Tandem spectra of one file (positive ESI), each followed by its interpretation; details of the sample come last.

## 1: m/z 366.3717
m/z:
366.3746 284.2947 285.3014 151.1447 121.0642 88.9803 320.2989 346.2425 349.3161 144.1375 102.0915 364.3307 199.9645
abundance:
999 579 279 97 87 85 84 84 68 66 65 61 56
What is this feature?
Ion C24H48NO+, likely [M+H]+ of C24H47NO; structure open. Estimated probability 0.72. tR 11.1 min.
Assigned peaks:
- 366.3746: C24H48NO+ precursor
- 284.2947: C18H38NO+
- 144.1375: C8H18NO+
- 102.0915: C5H12NO+

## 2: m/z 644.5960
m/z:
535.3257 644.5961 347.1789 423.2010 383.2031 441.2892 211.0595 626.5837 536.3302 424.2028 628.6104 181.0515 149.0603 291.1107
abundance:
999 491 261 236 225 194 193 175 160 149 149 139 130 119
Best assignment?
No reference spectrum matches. No formula scored well. Neutral losses: H2O to 626.5837. tR 11.6 min.

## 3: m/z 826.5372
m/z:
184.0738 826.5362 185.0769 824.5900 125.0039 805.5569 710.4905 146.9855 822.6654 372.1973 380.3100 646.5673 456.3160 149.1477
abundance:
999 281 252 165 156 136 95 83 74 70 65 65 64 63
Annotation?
Ion C48H77NO8P+, likely [M+H]+ of C48H76NO8P; structure open. Estimated probability 0.72. tR 10.7 min.
Assigned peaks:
- 826.5362: C48H77NO8P+ precursor
- 710.4905: C43H69NO5P+
- 184.0738: C5H15NO4P+
- 146.9855: C4H4O4P+

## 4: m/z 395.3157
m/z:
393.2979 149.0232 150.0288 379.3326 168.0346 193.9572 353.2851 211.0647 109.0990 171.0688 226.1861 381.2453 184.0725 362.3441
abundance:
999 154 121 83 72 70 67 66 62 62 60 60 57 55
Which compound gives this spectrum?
Tentative composition C24H43O4+. This scan alone may not settle the call. tR 10.4 min.

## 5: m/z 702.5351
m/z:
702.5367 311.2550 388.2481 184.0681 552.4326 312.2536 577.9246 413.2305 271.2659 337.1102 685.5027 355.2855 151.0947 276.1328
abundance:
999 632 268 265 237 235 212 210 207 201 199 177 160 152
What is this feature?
Tentative composition C35H76NO12+. The call may need more than this one scan. tR 8.7 min.

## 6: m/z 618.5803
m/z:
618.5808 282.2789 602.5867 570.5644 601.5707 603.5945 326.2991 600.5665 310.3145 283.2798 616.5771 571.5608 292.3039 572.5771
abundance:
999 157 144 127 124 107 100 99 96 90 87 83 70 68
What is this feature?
Tentative composition C40H76NO3+. tR 11.4 min.

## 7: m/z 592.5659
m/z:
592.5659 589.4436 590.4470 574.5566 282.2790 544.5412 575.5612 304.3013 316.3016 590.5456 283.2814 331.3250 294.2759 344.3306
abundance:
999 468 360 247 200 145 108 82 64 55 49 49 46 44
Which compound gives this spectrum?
Tentative composition C38H74NO3+. tR 10.9 min.

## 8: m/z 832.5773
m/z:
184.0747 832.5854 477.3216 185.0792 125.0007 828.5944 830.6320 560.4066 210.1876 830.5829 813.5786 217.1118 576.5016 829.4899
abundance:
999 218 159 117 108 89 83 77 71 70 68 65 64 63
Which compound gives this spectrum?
Ion C48H83NO8P+, likely [M+H]+ of C48H82NO8P; structure open. This scan alone may not settle the call. Estimated probability 0.71. tR 10.3 min.
Assigned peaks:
- 832.5854: C48H83NO8P+ precursor
- 576.5016: C36H66NO4+
- 560.4066: C30H59NO6P+
- 125.0007: C2H6O4P+

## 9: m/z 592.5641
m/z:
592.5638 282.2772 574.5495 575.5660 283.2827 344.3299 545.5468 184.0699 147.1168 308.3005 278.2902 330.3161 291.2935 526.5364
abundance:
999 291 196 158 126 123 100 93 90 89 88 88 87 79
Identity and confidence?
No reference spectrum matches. No formula scored well. Small ions: 147.1168 C11H15+. tR 9.8 min.

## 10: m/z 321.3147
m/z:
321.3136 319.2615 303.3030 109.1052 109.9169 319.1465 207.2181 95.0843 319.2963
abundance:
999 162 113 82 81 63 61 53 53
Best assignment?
Tentative composition C22H41O+. tR 11.0 min.

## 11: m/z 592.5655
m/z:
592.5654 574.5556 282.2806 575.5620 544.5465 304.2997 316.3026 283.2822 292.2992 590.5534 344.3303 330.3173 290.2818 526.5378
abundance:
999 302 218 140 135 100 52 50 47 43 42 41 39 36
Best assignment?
Ion C38H74NO3+, likely [M+H]+ of C38H73NO3; structure open. Estimated probability 0.84. tR 11.4 min.
Assigned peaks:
- 592.5654: C38H74NO3+ precursor
- 574.5556: C38H72NO2+
- 544.5465: C37H70NO+
- 526.5378: C37H68N+
- 316.3026: C22H38N+
- 304.2997: C21H38N+
- 292.2992: C20H38N+
- 282.2806: C18H36NO+

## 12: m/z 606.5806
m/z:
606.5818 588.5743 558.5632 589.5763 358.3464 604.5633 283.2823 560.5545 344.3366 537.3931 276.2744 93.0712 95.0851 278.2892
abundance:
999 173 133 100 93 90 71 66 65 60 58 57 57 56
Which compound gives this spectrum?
Tentatively the lipid Cer 39:2;O2 (C39H75NO3, [M+H]+). tR 12.8 min.

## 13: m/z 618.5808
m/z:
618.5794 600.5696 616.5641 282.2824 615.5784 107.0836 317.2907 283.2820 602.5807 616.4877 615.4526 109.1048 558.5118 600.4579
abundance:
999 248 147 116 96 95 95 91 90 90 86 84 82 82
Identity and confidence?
Tentative composition C40H76NO3+. tR 10.9 min.

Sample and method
Sample origin: Tunicata
Instrument: Bruker Maxis qTOF
Preparation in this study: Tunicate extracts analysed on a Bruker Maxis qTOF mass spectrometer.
Method: Bruker Maxis qTOF
Material: tunicate extract
Setting: South Africa marine collection
Project: South African Tunicate Collection
